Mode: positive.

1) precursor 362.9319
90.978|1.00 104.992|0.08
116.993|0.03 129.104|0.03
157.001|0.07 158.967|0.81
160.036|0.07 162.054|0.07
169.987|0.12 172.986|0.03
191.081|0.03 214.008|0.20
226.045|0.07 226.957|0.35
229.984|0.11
Likely salt cluster ion: C2H9O10SNa6+. RT = 0.3 min

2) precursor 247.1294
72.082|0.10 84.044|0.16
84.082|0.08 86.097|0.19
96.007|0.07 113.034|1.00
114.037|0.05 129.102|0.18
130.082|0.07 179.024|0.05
Best ion formula, uncertain: C10H19N2O5+. RT = 0.7 min.
Fragment ions: 129.102: C6H13N2O+; 113.034: C4H5N2O2+; 96.007: C4H2NO2+; 86.097: C5H12N+; 84.082: C5H10N+; 84.044: C4H6NO+; 72.082: C4H10N+

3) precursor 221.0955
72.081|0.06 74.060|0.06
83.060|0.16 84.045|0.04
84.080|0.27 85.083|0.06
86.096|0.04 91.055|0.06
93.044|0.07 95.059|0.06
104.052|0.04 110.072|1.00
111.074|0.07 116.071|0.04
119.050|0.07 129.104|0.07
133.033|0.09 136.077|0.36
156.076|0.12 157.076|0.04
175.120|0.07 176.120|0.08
Low-mass fragments fit 129.104 C6H13N2O+, 84.080 C5H10N+, 74.060 C3H8NO+, 72.081 C4H10N+. Commonly read as 84.080 (lysine or pipecolate immonium), though other structures fit. Ranked ion formulas (unconfirmed): C8H17N2O3S+ (85% of fragment height). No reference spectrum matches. RT = 0.7 min

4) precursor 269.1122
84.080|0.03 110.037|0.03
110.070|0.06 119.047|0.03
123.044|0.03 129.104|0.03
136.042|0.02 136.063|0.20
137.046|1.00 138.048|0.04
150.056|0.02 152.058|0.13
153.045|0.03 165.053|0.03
[M+H]+ of C12H16N2O5; a weak lead is Ser-Tyr, NC(CO)C(=O)NC(Cc1ccc(O)cc1)C(=O)O or something close to it. A better scan would help confirm this. RT = 1.1 min.
Chance of each structure for C12H16N2O5 [M+H]+: Ser-Tyr, NC(CO)C(=O)NC(Cc1ccc(O)cc1)C(=O)O 0.37; Tyrosyl-Serine, NC(Cc1ccc(O)cc1)C(=O)NC(CO)C(=O)O 0.03; none of these 0.60

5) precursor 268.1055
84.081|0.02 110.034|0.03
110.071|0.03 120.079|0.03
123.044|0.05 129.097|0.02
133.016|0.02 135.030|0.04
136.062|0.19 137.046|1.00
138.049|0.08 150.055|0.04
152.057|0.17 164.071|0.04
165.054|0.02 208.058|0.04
C10H14N5O4+; most likely C10H13N5O4 as [M+H]+. No structure assigned. A better scan would help confirm this. RT = 1.1 min.
Chance of each structure for C10H13N5O4 [M+H]+: Adenosine, Nc1ncnc2c1ncn2C1OC(CO)C(O)C1O 0.19; none of these 0.81
Fragment ions: 137.046: C5H5N4O+; 136.062: C5H6N5+; 135.030: C5H3N4O+; 123.044: C7H7O2+

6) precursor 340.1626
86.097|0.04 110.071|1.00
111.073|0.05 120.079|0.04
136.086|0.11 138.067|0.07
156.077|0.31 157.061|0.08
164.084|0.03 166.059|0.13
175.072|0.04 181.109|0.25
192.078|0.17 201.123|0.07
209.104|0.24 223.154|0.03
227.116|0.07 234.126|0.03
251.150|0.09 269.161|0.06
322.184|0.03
Ranked ion formulas (unconfirmed): C19H22N3O3+ (94% of fragment height). Top candidate: [M+H]+ of C19H21N3O3. If C19H22N3O3+: assigned ions: 269.161 C17H21N2O+, 227.116 C14H15N2O+, 201.123 C9H17N2O3+, 192.078 C14H10N+, 166.059 C7H8N3O2+, 157.061 C6H9N2O3+, 156.077 C6H10N3O2+, 136.086 C7H10N3+, 110.071 C5H8N3+, 86.097 C5H12N+. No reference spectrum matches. RT = 1.3 min

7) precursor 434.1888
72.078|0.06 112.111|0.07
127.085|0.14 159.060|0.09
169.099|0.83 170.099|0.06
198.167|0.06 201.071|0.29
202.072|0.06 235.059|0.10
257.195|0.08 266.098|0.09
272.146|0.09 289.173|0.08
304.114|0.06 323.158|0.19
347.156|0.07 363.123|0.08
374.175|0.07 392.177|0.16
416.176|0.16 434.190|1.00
C17H32N5O4S2+; most likely C17H31N5O4S2 as [M+H]+. No structure assigned. A better scan would help confirm this. RT = 2.0 min.
Fragment ions: 434.190: C17H32N5O4S2+ (precursor); 416.176: C17H30N5O3S2+ (H2O lost); 392.177: C15H30N5O3S2+ (C2H2O lost); 323.158: C12H27N4O2S2+; 304.114: C12H22N3O2S2+; 169.099: C13H13+; 127.085: C6H11N2O+; 112.111: C7H14N+

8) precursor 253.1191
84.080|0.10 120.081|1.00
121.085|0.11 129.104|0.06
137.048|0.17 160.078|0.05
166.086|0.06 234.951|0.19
[M+H]+ of C12H16N2O4; a weak lead is Ser-phe, NC(CO)C(=O)NC(Cc1ccccc1)C(=O)O or something close to it. RT = 2.5 min.
Chance of each structure for C12H16N2O4 [M+H]+: Ser-phe, NC(CO)C(=O)NC(Cc1ccccc1)C(=O)O 0.35; none of these 0.65
Fragment ions: 166.086: C9H12NO2+ (C3H5NO2 lost); 120.081: C8H10N+; 84.080: C5H10N+

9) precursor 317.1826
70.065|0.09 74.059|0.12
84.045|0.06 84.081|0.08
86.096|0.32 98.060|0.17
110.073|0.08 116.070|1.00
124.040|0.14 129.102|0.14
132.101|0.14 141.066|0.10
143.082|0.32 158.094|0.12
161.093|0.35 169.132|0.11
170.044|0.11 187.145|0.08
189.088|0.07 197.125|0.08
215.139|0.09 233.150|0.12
C13H25N4O5+; most likely C13H24N4O5 as [M+H]+. No structure assigned. A better scan would help confirm this. RT = 3.1 min.
Fragment ions: 233.150: C10H21N2O4+ (C3H4N2O lost); 215.139: C10H19N2O3+; 187.145: C9H19N2O2+; 170.044: C7H8NO4+; 169.132: C9H17N2O+; 161.093: C6H13N2O3+; 158.094: C11H12N+; 143.082: C6H11N2O2+; 141.066: C6H9N2O2+; 132.101: C6H14NO2+; 129.102: C6H13N2O+; 124.040: C6H6NO2+; 116.070: C5H10NO2+; 98.060: C5H8NO+; 86.096: C5H12N+; 84.081: C5H10N+; 84.045: C4H6NO+; 74.059: C3H8NO+; 70.065: C4H8N+

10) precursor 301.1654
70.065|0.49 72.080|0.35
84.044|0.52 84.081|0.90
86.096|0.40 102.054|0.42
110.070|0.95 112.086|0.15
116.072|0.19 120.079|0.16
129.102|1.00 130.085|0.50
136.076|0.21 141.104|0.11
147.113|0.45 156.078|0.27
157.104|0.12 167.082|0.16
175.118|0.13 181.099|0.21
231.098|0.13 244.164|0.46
Low-mass fragments fit 102.054 C4H8NO2+, 86.096 C5H12N+, 84.081 C5H10N+, 72.080 C4H10N+, 70.065 C4H8N+. Commonly read as 86.096 (leucine or isoleucine immonium), 84.081 (lysine or pipecolate immonium), 70.065 (proline immonium), though other structures fit. Ranked ion formulas (unconfirmed): C16H21N4O2+ (96% of fragment height). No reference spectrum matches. RT = 3.2 min

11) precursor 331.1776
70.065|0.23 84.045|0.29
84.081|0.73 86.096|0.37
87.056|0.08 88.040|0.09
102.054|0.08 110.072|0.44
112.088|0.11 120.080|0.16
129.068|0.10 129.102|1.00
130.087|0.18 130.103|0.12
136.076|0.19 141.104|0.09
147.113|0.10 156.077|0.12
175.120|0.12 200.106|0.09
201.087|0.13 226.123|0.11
Low-mass fragments fit 102.054 C4H8NO2+, 88.040 C3H6NO2+, 87.056 C3H7N2O+, 86.096 C5H12N+, 84.081 C5H10N+, 84.045 C4H6NO+, 70.065 C4H8N+. Commonly read as 86.096 (leucine or isoleucine immonium), 84.081 (lysine or pipecolate immonium), 84.045 (glutamate or glutamine fragment), though other structures fit. Ranked ion formulas (unconfirmed): C15H28N2O4P+ (93% of fragment height). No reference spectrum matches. RT = 3.2 min

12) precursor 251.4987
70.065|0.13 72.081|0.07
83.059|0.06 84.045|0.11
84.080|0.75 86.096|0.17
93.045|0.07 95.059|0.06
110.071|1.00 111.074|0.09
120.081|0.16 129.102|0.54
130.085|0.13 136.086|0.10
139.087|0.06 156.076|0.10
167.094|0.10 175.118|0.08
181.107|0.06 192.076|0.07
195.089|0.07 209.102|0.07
No confident formula. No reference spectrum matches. RT = 3.2 min

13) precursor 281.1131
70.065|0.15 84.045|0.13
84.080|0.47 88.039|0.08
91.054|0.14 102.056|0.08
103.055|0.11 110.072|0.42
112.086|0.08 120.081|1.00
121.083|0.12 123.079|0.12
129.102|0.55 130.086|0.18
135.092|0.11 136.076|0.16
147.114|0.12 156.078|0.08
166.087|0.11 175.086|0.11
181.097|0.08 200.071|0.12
Likely Asp-Phe, NC(CC(=O)O)C(=O)NC(Cc1ccccc1)C(=O)O or a close isomer (C13H16N2O5, [M+H]+). RT = 3.2 min.
Chance of each structure for C13H16N2O5 [M+H]+: Asp-Phe, NC(CC(=O)O)C(=O)NC(Cc1ccccc1)C(=O)O 0.82; none of these 0.18
Fragment ions: 200.071: C12H10NO2+ (CH7NO3 lost); 181.097: C9H13N2O2+; 175.086: C10H11N2O+; 166.087: C9H12NO2+; 136.076: C8H10NO+; 135.092: C8H11N2+; 130.086: C6H12NO2+; 129.102: C6H13N2O+; 123.079: C8H11O+; 120.081: C8H10N+; 103.055: C8H7+; 102.056: C4H8NO2+; 91.054: C7H7+; 88.039: C3H6NO2+; 84.080: C5H10N+; 84.045: C4H6NO+; 70.065: C4H8N+

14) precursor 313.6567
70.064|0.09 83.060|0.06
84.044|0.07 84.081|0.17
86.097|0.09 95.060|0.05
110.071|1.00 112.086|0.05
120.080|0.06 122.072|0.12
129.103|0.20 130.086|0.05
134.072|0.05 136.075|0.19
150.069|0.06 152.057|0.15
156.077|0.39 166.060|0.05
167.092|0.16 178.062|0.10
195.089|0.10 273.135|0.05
Low-mass fragments fit 95.060 C5H7N2+, 86.097 C5H12N+, 84.081 C5H10N+, 70.064 C4H8N+. Commonly read as 84.081 (lysine or pipecolate immonium), though other structures fit. No confident formula. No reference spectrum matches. RT = 3.2 min

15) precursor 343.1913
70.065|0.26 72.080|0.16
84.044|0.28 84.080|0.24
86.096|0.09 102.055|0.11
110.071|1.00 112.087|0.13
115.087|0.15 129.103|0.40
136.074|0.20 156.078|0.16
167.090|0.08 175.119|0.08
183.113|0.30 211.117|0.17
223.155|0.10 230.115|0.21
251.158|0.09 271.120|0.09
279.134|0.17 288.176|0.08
Low-mass fragments fit 115.087 C5H11N2O+, 102.055 C4H8NO2+, 86.096 C5H12N+, 84.080 C5H10N+, 72.080 C4H10N+, 70.065 C4H8N+. Commonly read as 84.080 (lysine or pipecolate immonium), 70.065 (proline immonium), though other structures fit. No confident formula. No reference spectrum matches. RT = 3.2 min

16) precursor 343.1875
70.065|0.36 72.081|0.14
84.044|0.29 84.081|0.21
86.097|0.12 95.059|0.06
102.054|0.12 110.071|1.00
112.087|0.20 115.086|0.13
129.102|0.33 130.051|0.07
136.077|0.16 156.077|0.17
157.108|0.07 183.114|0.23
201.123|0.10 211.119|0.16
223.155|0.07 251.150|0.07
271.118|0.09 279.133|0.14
Low-mass fragments fit 115.086 C5H11N2O+, 102.054 C4H8NO2+, 86.097 C5H12N+, 84.081 C5H10N+, 72.081 C4H10N+, 70.065 C4H8N+. Commonly read as 84.081 (lysine or pipecolate immonium), 70.065 (proline immonium), though other structures fit. No confident formula. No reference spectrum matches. RT = 3.3 min

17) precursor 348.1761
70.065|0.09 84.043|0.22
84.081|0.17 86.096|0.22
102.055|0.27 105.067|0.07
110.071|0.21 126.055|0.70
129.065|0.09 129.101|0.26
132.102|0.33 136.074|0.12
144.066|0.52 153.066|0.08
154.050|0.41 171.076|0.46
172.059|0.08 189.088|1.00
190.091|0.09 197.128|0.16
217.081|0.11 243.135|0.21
[M+H]+ of C14H25N3O7; a weak lead is Ser-Glu-Ile, CCC(C)C(NC(=O)C(CCC(=O)O)NC(=O)C(N)CO)C(=O)O or something close to it. RT = 3.3 min.
Chance of each structure for C14H25N3O7 [M+H]+: Ser-Glu-Leu, CC(C)CC(NC(=O)C(CCC(=O)O)NC(=O)C(N)CO)C(=O)O 0.12; Ser-Glu-Ile, CCC(C)C(NC(=O)C(CCC(=O)O)NC(=O)C(N)CO)C(=O)O 0.10; none of these 0.78
Fragment ions: 243.135: C11H19N2O4+; 217.081: C8H13N2O5+; 197.128: C10H17N2O2+; 189.088: C7H13N2O4+; 172.059: C7H10NO4+; 171.076: C7H11N2O3+; 154.050: C7H8NO3+; 153.066: C7H9N2O2+; 144.066: C6H10NO3+; 136.074: C8H10NO+; 132.102: C6H14NO2+; 129.101: C6H13N2O+; 129.065: C5H9N2O2+; 126.055: C6H8NO2+; 110.071: C5H8N3+; 105.067: C3H9N2O2+; 102.055: C4H8NO2+; 86.096: C5H12N+; 84.081: C5H10N+; 84.043: C4H6NO+; 70.065: C4H8N+

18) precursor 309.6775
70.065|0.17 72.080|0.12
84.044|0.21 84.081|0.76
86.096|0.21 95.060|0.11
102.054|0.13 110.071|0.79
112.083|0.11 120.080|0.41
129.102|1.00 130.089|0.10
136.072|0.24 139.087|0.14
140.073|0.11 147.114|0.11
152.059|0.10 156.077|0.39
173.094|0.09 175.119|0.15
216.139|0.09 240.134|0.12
Low-mass fragments fit 102.054 C4H8NO2+, 86.096 C5H12N+, 84.081 C5H10N+, 72.080 C4H10N+, 70.065 C4H8N+. Commonly read as 86.096 (leucine or isoleucine immonium), 84.081 (lysine or pipecolate immonium), 70.065 (proline immonium), though other structures fit. No confident formula. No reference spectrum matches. RT = 3.3 min

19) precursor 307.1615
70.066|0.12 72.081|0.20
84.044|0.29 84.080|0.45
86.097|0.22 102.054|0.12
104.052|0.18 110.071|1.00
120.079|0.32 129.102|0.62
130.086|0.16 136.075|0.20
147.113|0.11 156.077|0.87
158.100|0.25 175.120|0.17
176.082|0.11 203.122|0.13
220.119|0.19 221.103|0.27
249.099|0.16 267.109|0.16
Precursor loses C5H8O4 to 175.120. Low-mass fragments fit 102.054 C4H8NO2+, 86.097 C5H12N+, 84.080 C5H10N+, 72.081 C4H10N+, 70.066 C4H8N+. Commonly read as 86.097 (leucine or isoleucine immonium), 84.080 (lysine or pipecolate immonium), though other structures fit. Ranked ion formulas (unconfirmed): C16H23N2O4+ (84% of fragment height). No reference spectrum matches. RT = 3.3 min

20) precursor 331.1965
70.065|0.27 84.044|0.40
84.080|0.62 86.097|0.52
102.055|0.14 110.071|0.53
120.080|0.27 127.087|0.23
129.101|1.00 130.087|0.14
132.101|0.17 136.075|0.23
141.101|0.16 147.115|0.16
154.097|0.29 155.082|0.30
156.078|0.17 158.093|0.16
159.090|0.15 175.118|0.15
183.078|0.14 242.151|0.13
Low-mass fragments fit 130.087 C6H12NO2+, 102.055 C4H8NO2+, 86.097 C5H12N+, 84.080 C5H10N+, 70.065 C4H8N+. Commonly read as 86.097 (leucine or isoleucine immonium), 84.080 (lysine or pipecolate immonium), 70.065 (proline immonium), though other structures fit. Ranked ion formulas (unconfirmed): C14H27N4O5+ (100% of fragment height). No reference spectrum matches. RT = 3.3 min

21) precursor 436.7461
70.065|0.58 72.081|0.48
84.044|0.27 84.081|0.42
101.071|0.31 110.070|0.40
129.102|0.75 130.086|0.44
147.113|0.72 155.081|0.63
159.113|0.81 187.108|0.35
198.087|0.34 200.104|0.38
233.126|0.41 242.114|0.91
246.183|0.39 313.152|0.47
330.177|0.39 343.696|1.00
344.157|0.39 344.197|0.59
Low-mass fragments fit 101.071 C4H9N2O+, 84.081 C5H10N+, 72.081 C4H10N+, 70.065 C4H8N+. Commonly read as 84.081 (lysine or pipecolate immonium), 70.065 (proline immonium), though other structures fit. No confident formula. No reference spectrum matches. RT = 3.3 min

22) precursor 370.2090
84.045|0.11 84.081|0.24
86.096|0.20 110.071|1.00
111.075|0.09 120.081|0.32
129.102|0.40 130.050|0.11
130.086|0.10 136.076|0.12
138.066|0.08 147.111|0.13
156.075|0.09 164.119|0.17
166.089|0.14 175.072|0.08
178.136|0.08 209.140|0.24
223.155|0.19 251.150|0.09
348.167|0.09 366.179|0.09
C16H28N5O5+; most likely C16H27N5O5 as [M+H]+. No structure assigned. RT = 3.4 min.
Fragment ions: 251.150: C12H19N4O2+; 175.072: C6H11N2O4+; 156.075: C6H10N3O2+; 147.111: C6H15N2O2+; 138.066: C6H8N3O+; 136.076: C8H10NO+; 130.086: C6H12NO2+; 130.050: C5H8NO3+; 129.102: C6H13N2O+; 120.081: C8H10N+; 110.071: C5H8N3+; 86.096: C5H12N+; 84.081: C5H10N+; 84.045: C4H6NO+

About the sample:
Organism: Rattus norvegicus
Mass spectrometer: impact
Sample metadata: method: C18 reversed-phase UHPLC, positive mode, Bruker maXis Impact; material: cecal content
